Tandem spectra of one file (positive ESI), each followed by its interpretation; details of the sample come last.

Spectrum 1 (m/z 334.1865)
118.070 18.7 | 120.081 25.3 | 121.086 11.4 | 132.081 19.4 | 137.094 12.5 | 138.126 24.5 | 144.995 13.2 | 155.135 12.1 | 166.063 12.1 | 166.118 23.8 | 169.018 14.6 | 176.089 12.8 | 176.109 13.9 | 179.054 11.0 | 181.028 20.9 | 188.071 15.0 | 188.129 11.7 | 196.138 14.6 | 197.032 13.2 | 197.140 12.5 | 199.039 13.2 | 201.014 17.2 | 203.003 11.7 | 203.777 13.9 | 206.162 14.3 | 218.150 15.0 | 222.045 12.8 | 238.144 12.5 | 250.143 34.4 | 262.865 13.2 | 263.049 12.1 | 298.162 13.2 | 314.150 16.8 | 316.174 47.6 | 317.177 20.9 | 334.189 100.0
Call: Precursor loses C6H10O4 to 188.129. Low-mass fragments fit 132.081 C9H10N+, 120.081 C8H10N+. Commonly read as 120.081 (phenylalanine immonium), though other structures fit. Formula: undetermined. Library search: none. Retention time: 69 s.

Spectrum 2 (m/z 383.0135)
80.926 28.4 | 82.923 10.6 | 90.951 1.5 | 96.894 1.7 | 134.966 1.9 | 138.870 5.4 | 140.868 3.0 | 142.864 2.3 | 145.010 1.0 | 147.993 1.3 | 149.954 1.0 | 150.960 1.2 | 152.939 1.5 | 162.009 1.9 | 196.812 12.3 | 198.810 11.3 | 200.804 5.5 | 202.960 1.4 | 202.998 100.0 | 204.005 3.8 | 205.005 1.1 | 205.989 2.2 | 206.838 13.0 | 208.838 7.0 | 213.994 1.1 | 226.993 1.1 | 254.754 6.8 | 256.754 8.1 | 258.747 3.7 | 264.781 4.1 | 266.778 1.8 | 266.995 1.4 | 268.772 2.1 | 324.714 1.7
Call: Likely inorganic or metal-containing ion. (p = 0.80). Retention time: 16 s.

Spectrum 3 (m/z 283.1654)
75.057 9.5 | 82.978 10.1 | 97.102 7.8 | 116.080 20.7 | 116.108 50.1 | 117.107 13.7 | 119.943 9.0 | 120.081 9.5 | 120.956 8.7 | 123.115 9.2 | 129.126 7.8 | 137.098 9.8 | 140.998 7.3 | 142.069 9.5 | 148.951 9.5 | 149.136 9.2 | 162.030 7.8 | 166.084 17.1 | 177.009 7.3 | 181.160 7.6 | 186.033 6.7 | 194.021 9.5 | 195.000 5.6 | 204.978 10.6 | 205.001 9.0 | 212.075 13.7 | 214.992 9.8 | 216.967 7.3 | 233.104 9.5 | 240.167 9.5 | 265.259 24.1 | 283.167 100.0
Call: Tentative composition C14H23N2O4+. This spectrum alone may not be enough to confirm it. Retention time: 72 s.

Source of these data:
Species: Homo sapiens
Instrument: maXis 4G
Preparation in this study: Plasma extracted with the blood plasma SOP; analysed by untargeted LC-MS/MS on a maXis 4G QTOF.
Clinical group: healthy
Material: blood plasma
Title: Nobel twin study blood plasma
MassIVE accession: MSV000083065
